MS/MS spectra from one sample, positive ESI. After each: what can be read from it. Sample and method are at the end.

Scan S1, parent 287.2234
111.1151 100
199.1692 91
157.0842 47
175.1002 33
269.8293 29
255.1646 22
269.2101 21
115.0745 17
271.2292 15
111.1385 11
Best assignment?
Ion formula C16H31O4+; adduct and structure open. A better scan would help confirm this. Retention 985 s.

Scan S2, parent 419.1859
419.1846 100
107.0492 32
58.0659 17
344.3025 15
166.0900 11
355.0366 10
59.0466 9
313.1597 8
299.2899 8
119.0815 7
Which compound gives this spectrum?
Best ion formula, uncertain: C24H28NaO5+. This ion alone may not settle the call. Retention 975 s.

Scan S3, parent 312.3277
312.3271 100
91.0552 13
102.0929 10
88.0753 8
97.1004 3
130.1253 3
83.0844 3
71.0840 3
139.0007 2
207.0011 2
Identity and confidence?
Ion formula C20H42NO+; adduct and structure open. Retention 978 s.

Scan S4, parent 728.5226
728.5227 100 precursor
545.4544 79
146.9825 76 C2H5NaO4P+
669.4450 71 C35H67NaO8P+ loss of C3H9N
184.0749 70
86.0954 31
523.4703 22
57.0708 17 C4H9+
674.7245 15
546.4650 15
What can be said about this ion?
Best ion formula, uncertain: C38H76NNaO8P+. Class: Glycerophospholipids. Estimated probability 0.86. Retention 975 s.

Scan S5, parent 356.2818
57.0695 100 C4H9+ (piece *C(C)(C)C)
227.1293 63 C12H19O4+ (piece *c1ccc(OCCOCCOCCO)cc1)
165.0925 57
121.0650 54 C8H9O+
89.0594 53
133.0866 39
209.1171 12
147.0808 11 C10H11O+
119.0488 8 C8H7O+
207.1735 6
What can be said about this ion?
[M+NH4]+ of C20H34O4, probably CC(C)(C)CC(C)(C)c1ccc(OCCOCCOCCO)cc1. Class: Benzene and substituted derivatives. Estimated probability 0.72. Retention 987 s.
Structure candidates for C20H34O4 [M+NH4]+, most likely first: CC(C)(C)CC(C)(C)c1ccc(OCCOCCOCCO)cc1, p=0.72 | not listed, p=0.28

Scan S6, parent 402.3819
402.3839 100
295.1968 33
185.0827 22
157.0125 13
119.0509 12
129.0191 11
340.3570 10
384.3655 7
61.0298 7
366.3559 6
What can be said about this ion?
No confident match or formula. Retention 987 s.

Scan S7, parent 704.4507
184.0735 100 C5H15NO4P+
645.3764 85 C33H58O10P+ loss of C3H9N
704.4504 70 precursor
521.3837 39 C31H53O6+
86.0978 29
613.3472 17
58.0397 10
89.0611 10
133.0874 9
98.9870 8
Best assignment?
Probably PS 30:2, C36H66NO10P, as [M+H]+. A better scan would help confirm this. Estimated probability 0.70. Retention 978 s.

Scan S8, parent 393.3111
393.3100 100 precursor
126.0536 84 C4H9NNaO2+
335.3043 72 C19H40N2NaO+ loss of C2H2O2
290.2476 50
83.0836 17
97.1041 16
105.0698 13 C8H9+
69.0687 11
346.9771 10
268.2645 10 C17H34NO+
Identity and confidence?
[M+Na]+ of C21H42N2O3; a weak lead is Myristamidopropyl betaine, CCCCCCCCCCCCCC(=O)NCCC[N+](C)(C)CC(=O)[O-] or something close to it. Class: Carboxylic acids and derivatives. Estimated probability 0.68. Retention 982 s.
Structure candidates for C21H42N2O3 [M+Na]+, most likely first: Myristamidopropyl betaine, CCCCCCCCCCCCCC(=O)NCCC[N+](C)(C)CC(=O)[O-], p=0.68 | not listed, p=0.32

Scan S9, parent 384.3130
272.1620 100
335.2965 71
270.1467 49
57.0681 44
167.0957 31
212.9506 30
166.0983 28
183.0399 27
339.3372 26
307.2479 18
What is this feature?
Best ion formula, uncertain: C22H42NO4+. A better scan would help confirm this. Some main peaks are unassigned, so the spectrum may be mixed. Retention 988 s.

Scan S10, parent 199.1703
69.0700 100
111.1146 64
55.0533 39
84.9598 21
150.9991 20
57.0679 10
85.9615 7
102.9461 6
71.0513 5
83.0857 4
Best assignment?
Ion formula C12H23O2+; adduct and structure open. A better scan would help confirm this. Retention 984 s.

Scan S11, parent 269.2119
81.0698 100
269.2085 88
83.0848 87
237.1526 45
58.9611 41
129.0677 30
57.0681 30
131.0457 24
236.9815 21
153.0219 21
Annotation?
Not annotated. Retention 987 s.

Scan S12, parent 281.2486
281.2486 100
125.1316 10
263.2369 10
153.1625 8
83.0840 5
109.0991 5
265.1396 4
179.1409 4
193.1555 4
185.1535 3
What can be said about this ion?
C18H33O2+; most likely C18H32O2 as [M+H]+. No structure assigned. Retention 980 s.

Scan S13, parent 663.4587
551.3331 100
495.2697 65 C30H40O4P+
607.3937 65 C38H56O4P+ loss of C4H8
608.3975 21
439.2042 16 C26H32O4P+
184.0724 13
552.3331 12
80.0567 10
383.1413 9 C22H24O4P+
57.0667 8
What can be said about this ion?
[M+H]+ of C42H63O4P; best candidate, uncertain: Tris(2,4-di-tert-butylphenyl)phosphate, CC(C)(C)c1ccc(OP(=O)(Oc2ccc(C(C)(C)C)cc2C(C)(C)C)Oc2ccc(C(C)(C)C)cc2C(C)(C)C)c(C(C)(C)C)c1. Class: Organic phosphoric acids and derivatives. Estimated probability 0.66. Retention 984 s.
Structure candidates for C42H63O4P [M+H]+, most likely first: Tris(2,4-di-tert-butylphenyl)phosphate, CC(C)(C)c1ccc(OP(=O)(Oc2ccc(C(C)(C)C)cc2C(C)(C)C)Oc2ccc(C(C)(C)C)cc2C(C)(C)C)c(C(C)(C)C)c1, p=0.66 | not listed, p=0.34

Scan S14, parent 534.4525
534.4547 100 precursor
256.2647 20 C16H34NO+
219.1748 10 C15H23O+
478.3279 4
453.9875 3
91.0772 2
235.0974 2 C13H15O4+
514.2641 2
529.8179 2
87.0441 2 C4H7O2+
Best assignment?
Best ion formula, uncertain: C33H60NO4+. A better scan would help confirm this. Estimated probability 0.82. Retention 975 s.

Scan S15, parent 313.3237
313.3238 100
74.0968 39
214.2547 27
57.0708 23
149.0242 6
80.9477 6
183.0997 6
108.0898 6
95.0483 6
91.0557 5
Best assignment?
Ranked ion formulas (unconfirmed): C19H41N2O+ (score 0.25, explains 38%). Retention 984 s.

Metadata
Source: Mus musculus
Mass spectrometer: 6545 Q-TOF LC/MS
Preparation in this study: BALF extracted with chloroform-methanol-water (1:3:1); LC-MS/MS on Agilent 6545 Q-TOF, Poroshell 120 SB-C18 column (2.1x100 mm, 2.7 um), positive mode.
Latitude and longitude as deposited: 40.00 N, 83.02 W
Extract: chloroform-methanol-water (1:3:1)
Health: ARDS model
Material: bronchoalveolar lavage fluid
Treatment: sham (no EV treatment)
Title: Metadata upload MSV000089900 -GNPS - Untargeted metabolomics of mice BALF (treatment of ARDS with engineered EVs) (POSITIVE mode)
